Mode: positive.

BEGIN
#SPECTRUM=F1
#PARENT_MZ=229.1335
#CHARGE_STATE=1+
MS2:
69.0705 / 62 [C5H9+]; 70.0659 / 257 [C4H8N+]; 86.0967 / 62 [C5H12N+]; 125.0709 / 132 [C6H9N2O+]
130.0651 / 249 [C9H8N+ (C5H9NO lost)]; 144.0442 / 114 [C9H6NO+ (C5H11N lost)]; 156.0444 / 153 [C10H6NO+ (C4H11N lost)]; 173.0710 / 379 [C10H9N2O+ (C4H8 lost)]
181.0972 / 731; 183.0917 / 101 [C12H11N2+ (C2H6O lost)]; 184.1118 / 165 [C13H14N+ (CH3NO lost)]; 201.0663 / 72
211.1239 / 86 [C14H15N2+ (H2O lost)]; 229.1337 / 999 [precursor]
END
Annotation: Tentative composition C14H17N2O+. Eluted at 3.1 min.

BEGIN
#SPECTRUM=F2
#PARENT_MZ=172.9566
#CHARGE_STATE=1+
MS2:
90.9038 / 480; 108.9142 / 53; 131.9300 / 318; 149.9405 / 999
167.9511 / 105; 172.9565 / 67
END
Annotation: Reads as inorganic or metal-containing ion. Eluted at 3.1 min.

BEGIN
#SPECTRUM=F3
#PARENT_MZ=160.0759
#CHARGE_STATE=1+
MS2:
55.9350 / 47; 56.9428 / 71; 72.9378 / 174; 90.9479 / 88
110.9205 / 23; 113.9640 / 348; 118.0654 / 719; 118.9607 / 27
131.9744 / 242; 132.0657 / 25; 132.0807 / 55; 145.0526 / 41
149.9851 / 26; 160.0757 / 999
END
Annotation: C10H10NO+; most likely C10H9NO as [M+H]+. No structure assigned. Eluted at 3.1 min.

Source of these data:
Organism: Bacillus subtilis
Treatment: sulfamethoxazole
Project: ChemProp2-Xenobiotic Metabolism
Tags: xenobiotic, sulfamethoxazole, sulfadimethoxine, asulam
